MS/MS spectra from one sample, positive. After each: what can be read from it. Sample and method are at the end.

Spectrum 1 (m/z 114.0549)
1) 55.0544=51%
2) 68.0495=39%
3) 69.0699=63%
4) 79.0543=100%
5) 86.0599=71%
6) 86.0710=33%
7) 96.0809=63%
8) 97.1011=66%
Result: Ion C5H8NO2+, likely [M+H]+ of C5H7NO2; structure open. The spectrum may be mixed. Elutes at 6.4 min. Energy setting: 57.

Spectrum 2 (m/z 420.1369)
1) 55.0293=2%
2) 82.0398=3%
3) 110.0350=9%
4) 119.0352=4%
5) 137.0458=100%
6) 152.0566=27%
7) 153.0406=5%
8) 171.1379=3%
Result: By mass alone: 137.0458 C5H5N4O+, 110.0350 C4H4N3O+. No confident formula. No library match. Elutes at 6.4 min. Energy setting: 57.

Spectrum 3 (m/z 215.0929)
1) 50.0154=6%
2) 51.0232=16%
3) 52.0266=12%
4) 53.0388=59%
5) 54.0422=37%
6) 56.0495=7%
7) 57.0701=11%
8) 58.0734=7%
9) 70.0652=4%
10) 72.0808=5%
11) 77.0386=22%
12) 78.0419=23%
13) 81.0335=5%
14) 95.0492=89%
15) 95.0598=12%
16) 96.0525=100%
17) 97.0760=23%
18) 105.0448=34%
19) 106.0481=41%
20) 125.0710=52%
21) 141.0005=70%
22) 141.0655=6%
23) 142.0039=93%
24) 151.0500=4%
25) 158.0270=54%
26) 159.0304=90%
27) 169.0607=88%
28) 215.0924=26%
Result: Neutral losses: C4H8 to 159.0304. By mass alone: 125.0710 C6H9N2O+, 105.0448 C6H5N2+, 97.0760 C5H9N2+, 95.0492 C6H7O+, 77.0386 C6H5+, 72.0808 C4H10N+, 57.0701 C4H9+, 56.0495 C3H6N+, 53.0388 C4H5+, 51.0232 C4H3+. No confident formula. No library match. Elutes at 6.4 min. Energy setting: 57.

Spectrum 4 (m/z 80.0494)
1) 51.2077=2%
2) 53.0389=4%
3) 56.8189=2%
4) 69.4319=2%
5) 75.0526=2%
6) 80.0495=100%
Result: Ion formula C5H6N+; adduct and structure open. May be an in-source fragment. Elutes at 6.4 min. Energy setting: 57.

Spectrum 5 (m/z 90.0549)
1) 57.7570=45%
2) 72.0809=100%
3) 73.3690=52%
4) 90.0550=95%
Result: Ion formula C3H8NO2+; adduct and structure open. A better scan would help confirm this. Much of the strong signal is not assigned to this ion. Elutes at 6.4 min. Energy setting: 57.

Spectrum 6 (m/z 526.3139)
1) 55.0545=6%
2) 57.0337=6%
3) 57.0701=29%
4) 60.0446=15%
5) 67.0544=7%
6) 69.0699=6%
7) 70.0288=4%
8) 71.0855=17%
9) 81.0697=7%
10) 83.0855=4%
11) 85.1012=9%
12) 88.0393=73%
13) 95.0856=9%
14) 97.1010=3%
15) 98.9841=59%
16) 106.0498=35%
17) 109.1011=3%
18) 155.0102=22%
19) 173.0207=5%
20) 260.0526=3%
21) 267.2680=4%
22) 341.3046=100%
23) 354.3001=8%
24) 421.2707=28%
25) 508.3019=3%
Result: A weak lead: LPS 18:0, C24H48NO9P, [M+H]+. Elutes at 6.4 min. Energy setting: 57.
Annotated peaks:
55.0545 C4H7+
57.0337 C3H5O+
57.0701 C4H9+
60.0446 C2H6NO+
67.0544 C5H7+
69.0699 C5H9+
71.0855 C5H11+
81.0697 C6H9+
85.1012 C6H13+
88.0393 C3H6NO2+
95.0856 C7H11+
98.9841 H4O4P+
106.0498 C3H8NO3+
155.0102 C3H8O5P+
173.0207 C3H10O6P+
267.2680 C18H35O+
341.3046 C21H41O3+
354.3001 C21H40NO3+
421.2707 C21H42O6P+

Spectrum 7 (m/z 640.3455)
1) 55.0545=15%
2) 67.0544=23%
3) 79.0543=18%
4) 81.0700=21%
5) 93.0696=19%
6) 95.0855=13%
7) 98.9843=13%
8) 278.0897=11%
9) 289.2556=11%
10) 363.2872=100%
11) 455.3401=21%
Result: Best ion formula, uncertain: C29H55NO12P+. Elutes at 6.4 min. Energy setting: 57.

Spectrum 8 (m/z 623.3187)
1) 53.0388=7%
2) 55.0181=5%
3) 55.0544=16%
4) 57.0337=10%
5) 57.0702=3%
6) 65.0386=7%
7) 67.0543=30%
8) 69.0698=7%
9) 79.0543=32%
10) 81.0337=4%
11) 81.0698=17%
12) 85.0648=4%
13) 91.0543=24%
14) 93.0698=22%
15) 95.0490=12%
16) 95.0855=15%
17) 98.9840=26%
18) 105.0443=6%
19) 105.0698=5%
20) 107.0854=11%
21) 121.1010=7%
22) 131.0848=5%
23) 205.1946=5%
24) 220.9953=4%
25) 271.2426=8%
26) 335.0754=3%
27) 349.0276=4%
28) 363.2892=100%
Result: A weak lead: LPI 20:3, C29H51O12P, [M+H]+. Elutes at 6.4 min. Energy setting: 57.
Annotated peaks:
53.0388 C4H5+
55.0181 C3H3O+
55.0544 C4H7+
57.0337 C3H5O+
65.0386 C5H5+
67.0543 C5H7+
69.0698 C5H9+
79.0543 C6H7+
81.0698 C6H9+
91.0543 C7H7+
93.0698 C7H9+
95.0490 C6H7O+
95.0855 C7H11+
98.9840 H4O4P+
105.0698 C8H9+
107.0854 C8H11+
121.1010 C9H13+
131.0848 C10H11+
205.1946 C15H25+
271.2426 C20H31+
363.2892 C23H39O3+

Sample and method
Source: Homo sapiens
Instrument: Thermo Q Exactive HF hybrid Orbitrap
Study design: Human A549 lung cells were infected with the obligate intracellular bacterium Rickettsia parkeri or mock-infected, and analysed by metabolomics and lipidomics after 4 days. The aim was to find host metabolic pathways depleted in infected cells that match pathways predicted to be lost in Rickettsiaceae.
Sample metadata: treatment: mock infection (DMEM only); material: A549 cells; time: 4 days; strain: A549; genotype: Human
Title: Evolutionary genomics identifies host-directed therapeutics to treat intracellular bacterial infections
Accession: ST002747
